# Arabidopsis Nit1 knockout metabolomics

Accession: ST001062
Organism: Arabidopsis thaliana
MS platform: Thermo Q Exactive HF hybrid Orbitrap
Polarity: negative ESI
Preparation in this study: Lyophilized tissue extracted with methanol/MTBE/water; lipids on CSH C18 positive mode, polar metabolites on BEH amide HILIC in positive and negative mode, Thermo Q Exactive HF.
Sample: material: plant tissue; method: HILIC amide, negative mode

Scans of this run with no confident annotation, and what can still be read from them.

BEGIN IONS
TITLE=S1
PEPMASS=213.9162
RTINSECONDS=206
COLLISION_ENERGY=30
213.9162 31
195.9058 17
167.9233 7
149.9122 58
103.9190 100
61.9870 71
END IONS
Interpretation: Likely inorganic or metal-containing ion. Estimated probability 0.80.

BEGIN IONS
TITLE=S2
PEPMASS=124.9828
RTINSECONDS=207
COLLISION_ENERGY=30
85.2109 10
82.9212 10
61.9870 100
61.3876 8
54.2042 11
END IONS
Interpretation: Likely inorganic or metal-containing ion. This scan alone may not settle the call. Estimated probability 0.78.

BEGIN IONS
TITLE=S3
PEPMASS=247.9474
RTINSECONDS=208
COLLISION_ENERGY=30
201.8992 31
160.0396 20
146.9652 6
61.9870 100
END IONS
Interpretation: Likely inorganic or metal-containing ion. Estimated probability 0.80.
